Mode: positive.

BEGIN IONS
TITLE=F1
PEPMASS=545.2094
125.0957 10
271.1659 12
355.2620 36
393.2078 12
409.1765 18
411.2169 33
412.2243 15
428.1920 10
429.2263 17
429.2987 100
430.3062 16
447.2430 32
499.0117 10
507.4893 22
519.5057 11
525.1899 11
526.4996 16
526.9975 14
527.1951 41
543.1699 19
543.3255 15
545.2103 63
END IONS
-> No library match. No formula scored well. Retention time: 4.9 min.

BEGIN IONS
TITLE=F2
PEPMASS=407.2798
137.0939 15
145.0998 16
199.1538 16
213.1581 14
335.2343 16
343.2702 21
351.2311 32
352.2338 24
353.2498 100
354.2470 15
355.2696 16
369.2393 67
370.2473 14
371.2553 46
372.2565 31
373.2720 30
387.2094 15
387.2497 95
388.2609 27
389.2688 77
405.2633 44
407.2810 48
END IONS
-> Ion formula C24H39O5+; adduct and structure open. This scan alone may not settle the call. Retention time: 4.9 min.

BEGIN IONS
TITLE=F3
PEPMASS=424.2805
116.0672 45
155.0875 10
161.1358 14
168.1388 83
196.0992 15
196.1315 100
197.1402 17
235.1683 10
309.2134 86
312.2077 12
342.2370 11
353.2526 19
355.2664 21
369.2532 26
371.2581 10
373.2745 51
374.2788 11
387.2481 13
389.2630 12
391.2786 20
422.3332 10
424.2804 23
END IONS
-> Ion formula probably C22H38N3O5+. This scan alone may not settle the call. Retention time: 4.9 min.

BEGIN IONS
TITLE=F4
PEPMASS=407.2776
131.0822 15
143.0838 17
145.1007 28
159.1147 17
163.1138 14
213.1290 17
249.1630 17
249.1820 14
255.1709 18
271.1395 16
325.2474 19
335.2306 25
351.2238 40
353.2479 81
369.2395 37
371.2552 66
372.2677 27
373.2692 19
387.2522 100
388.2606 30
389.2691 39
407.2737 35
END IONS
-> Ion formula C24H39O5+; adduct and structure open. Retention time: 4.9 min.

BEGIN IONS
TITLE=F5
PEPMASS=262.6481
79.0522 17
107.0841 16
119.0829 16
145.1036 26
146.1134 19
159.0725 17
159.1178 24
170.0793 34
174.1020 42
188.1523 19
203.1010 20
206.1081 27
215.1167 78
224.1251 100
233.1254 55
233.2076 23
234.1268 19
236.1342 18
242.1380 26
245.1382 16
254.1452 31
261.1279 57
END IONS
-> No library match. No formula scored well. Retention time: 4.9 min.

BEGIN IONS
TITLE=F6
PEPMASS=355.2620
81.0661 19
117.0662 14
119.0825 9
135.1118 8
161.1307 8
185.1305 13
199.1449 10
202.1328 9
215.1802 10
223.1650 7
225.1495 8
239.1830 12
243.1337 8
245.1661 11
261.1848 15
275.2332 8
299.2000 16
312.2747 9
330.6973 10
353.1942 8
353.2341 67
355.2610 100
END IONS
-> Ion formula C24H35O2+; adduct and structure open. This scan alone may not settle the call. Retention time: 4.9 min.

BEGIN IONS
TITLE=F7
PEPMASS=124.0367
79.0507 3
96.0416 4 C3H7NNaO+ (loss of CO)
124.0371 100 C4H7NNaO2+ (precursor)
END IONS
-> C4H7NNaO2+; most likely C4H7NO2 as [M+Na]+. No structure assigned. This scan alone may not settle the call. (p = 0.71). Retention time: 5.0 min.
Ranked candidates for C4H7NO2 [M+Na]+: Acetoacetamide, CC(=O)CC(N)=O 21%; not listed 79%

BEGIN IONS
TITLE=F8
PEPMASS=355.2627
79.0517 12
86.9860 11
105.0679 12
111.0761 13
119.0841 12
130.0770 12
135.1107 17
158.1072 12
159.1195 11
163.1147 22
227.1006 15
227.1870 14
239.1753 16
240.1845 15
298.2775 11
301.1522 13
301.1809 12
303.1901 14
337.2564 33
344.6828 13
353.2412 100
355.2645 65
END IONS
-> Ion formula C24H35O2+; adduct and structure open. This scan alone may not settle the call. Much of the strong signal is not assigned to this ion. Retention time: 5.0 min.

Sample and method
Sample origin: Mus musculus
MS platform: maXis
Study design: Fecal metabolomics of mice on high-fat or normal chow diet across NAFLD, NASH and HCC models, including knockouts of immune genes (Iga, Cd8a, Rag1) and antibiotic treatment. The design compares immune-deficient mice with wild-type controls and diets.
Extract: ethanol-water (9:1)
Treatment: high-fat diet
Strain: C57Bl/6
Time: 11 months
Material: feces
Antibiotics: none
Genotype: Iga knockout
Health: NASH, HCC, no IgA
Method: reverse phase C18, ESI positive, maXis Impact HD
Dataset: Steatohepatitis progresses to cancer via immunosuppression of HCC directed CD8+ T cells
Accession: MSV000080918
